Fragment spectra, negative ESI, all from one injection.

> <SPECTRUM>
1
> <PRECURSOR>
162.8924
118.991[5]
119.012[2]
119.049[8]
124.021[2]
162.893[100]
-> Reads as inorganic or metal-containing ion. This scan alone may not settle the call. Confidence 0.78. The spectrum may be mixed. tR 30.2 min. Collision energy 21.5.

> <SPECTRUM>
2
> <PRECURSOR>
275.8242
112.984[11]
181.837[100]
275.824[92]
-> Reads as inorganic or metal-containing ion. This scan alone may not settle the call. Confidence 0.78. tR 30.2 min. Collision energy 21.5.

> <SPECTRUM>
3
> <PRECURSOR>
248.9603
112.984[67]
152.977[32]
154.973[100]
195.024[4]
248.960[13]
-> Reads as inorganic or metal-containing ion. Confidence 0.80. tR 30.2 min. Collision energy 21.5.

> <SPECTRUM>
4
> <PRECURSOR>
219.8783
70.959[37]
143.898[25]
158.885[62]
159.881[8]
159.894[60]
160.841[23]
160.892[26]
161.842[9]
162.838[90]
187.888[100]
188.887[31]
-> Reads as inorganic or metal-containing ion. Confidence 0.80. tR 30.2 min. Collision energy 21.5.

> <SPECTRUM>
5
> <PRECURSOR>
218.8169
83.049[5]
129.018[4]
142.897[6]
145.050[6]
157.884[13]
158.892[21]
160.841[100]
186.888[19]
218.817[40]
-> Reads as inorganic or metal-containing ion. Confidence 0.80. The spectrum may be mixed. tR 30.2 min. Collision energy 21.5.

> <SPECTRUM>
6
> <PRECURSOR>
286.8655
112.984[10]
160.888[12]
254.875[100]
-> Reads as inorganic or metal-containing ion. This scan alone may not settle the call. Confidence 0.78. tR 30.2 min. Collision energy 21.5.

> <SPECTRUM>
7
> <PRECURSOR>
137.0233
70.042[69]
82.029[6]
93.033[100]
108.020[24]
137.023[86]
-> Reads as inorganic or metal-containing ion. This scan alone may not settle the call. Confidence 0.78. tR 30.2 min. Collision energy 21.5.

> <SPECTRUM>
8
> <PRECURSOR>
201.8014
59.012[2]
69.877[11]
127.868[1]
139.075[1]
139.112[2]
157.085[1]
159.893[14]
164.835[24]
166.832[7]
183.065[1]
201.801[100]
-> Reads as inorganic or metal-containing ion. Confidence 0.80. tR 30.2 min. Collision energy 21.5.

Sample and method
Organism or sample type: Solanum lycopersicum
MS platform: Thermo Q Exactive Plus Orbitrap
Material: roots
Extract: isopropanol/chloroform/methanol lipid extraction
Treatment: control (no waterlogging)
Method: C30 reversed phase, negative mode
Strain: Moneymaker
This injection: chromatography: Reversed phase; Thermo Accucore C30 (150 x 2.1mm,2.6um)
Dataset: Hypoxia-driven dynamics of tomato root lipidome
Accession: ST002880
